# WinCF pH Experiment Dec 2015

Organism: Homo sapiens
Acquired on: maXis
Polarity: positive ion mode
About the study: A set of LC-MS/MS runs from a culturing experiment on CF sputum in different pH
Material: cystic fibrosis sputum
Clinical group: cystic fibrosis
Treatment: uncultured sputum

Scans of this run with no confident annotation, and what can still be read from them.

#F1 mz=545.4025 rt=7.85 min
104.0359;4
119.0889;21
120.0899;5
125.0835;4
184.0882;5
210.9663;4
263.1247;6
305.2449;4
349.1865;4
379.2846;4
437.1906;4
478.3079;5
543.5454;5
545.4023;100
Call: Tentative composition C28H58NaO8+. Another ion of the same compound would help confirm this.

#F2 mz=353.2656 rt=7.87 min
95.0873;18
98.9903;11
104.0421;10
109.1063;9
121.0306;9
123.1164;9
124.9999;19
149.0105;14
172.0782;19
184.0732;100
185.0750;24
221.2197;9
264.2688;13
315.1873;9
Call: By mass alone: 123.1164 C9H15+. No formula scored well. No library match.

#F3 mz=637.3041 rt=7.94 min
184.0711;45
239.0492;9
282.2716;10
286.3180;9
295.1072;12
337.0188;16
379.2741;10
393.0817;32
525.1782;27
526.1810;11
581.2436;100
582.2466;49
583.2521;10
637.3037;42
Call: Neutral losses: C4H8 to 581.2436. No formula scored well. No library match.

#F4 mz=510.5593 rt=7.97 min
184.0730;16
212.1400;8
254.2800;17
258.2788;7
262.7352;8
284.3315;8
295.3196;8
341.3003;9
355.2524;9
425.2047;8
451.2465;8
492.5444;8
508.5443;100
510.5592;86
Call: Tentative composition C34H72NO+. A better scan would help confirm this.

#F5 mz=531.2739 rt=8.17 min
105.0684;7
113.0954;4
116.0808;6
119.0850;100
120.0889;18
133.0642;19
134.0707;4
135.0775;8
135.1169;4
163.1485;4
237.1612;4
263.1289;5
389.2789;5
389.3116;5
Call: By mass alone: 119.0850 C9H11+, 116.0808 C4H10N3O+. No formula scored well. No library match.

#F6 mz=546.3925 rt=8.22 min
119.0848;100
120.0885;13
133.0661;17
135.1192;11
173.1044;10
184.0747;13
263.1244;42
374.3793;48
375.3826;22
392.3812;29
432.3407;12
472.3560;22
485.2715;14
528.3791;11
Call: By mass alone: 119.0848 C9H11+. No formula scored well. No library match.

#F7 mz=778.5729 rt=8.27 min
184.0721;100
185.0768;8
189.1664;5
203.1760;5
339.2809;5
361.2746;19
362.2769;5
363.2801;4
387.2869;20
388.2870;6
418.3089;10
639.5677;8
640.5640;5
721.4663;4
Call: Likely formula C45H80NO7P ([M+H]+, ion C45H81NO7P+). Likely class: Glycerophospholipids.
Peak assignments: 640.5640 C42H74NO3+ | 639.5677 C43H75O3+ | 387.2869 C25H39O3+

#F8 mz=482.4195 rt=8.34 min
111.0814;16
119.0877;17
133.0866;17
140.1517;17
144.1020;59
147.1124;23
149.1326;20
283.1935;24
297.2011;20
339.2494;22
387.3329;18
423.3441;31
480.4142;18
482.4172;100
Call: By mass alone: 149.1326 C11H17+, 144.1020 C7H14NO2+. No formula scored well. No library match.
